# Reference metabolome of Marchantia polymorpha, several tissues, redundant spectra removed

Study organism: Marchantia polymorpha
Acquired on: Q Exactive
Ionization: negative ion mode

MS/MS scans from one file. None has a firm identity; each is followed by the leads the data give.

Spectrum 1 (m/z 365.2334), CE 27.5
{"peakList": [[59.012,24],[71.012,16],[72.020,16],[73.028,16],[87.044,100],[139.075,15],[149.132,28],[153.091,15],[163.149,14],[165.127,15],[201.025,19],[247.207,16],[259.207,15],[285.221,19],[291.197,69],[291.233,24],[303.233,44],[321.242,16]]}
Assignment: Tentative composition C21H33O5-.

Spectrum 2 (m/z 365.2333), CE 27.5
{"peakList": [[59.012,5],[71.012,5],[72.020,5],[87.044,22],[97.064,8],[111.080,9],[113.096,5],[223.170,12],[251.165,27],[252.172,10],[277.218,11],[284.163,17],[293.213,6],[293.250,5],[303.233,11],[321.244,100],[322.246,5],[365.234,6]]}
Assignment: Ion C21H33O5-, likely [M-H]- of C21H34O5; structure open. Confidence 0.83.
Peak assignments: 223.170 C14H23O2-; 251.165 C15H23O3-; 277.218 C18H29O2- (C3H4O3 lost); 284.163 C15H24O5-•; 293.213 C18H29O3- (C3H4O2 lost); 293.250 C19H33O2- (C2O3 lost); 303.233 C20H31O2- (CH2O3 lost); 321.244 C20H33O3- (CO2 lost); 365.234 C21H33O5- precursor

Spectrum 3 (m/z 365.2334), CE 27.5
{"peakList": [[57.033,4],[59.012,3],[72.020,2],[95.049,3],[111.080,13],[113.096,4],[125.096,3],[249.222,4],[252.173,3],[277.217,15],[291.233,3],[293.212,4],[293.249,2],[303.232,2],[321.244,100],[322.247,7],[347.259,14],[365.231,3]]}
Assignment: Ion C21H33O5-, likely [M-H]- of C21H34O5; structure open. Confidence 0.84.
Peak assignments: 277.217 C18H29O2- (C3H4O3 lost); 321.244 C20H33O3- (CO2 lost); 365.231 C21H33O5- precursor
